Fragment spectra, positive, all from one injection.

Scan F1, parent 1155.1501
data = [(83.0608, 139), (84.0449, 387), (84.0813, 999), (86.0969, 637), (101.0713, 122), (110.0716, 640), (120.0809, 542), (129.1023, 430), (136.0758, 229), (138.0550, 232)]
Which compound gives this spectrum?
Low-mass fragments fit 120.0809 C8H10N+, 110.0716 C5H8N3+, 101.0713 C4H9N2O+, 86.0969 C5H12N+, 84.0813 C5H10N+, 84.0449 C4H6NO+, 83.0608 C4H7N2+. RT = 6.1 min

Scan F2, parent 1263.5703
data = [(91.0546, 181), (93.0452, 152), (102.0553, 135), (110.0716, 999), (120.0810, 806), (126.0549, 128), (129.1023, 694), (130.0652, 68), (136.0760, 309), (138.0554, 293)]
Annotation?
Low-mass fragments fit 138.0554 C7H8NO2+, 130.0652 C9H8N+, 120.0810 C8H10N+, 110.0716 C5H8N3+, 102.0553 C4H8NO2+, 93.0452 C5H5N2+, 91.0546 C7H7+. RT = 6.2 min

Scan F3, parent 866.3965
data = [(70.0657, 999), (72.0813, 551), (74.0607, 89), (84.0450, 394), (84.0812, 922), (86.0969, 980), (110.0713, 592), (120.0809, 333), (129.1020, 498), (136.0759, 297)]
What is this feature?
Low-mass fragments fit 120.0809 C8H10N+, 110.0713 C5H8N3+, 86.0969 C5H12N+, 84.0812 C5H10N+, 84.0450 C4H6NO+, 74.0607 C3H8NO+, 72.0813 C4H10N+, 70.0657 C4H8N+. RT = 6.2 min

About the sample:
Species: Mus musculus
Mass spectrometer: Q Exactive
Latitude and longitude as deposited: 35.19 N, 97.44 W
Material: heart slices
Extract: methanol-water (1:1)
Method: C8 column, positive mode, Q Exactive
Project: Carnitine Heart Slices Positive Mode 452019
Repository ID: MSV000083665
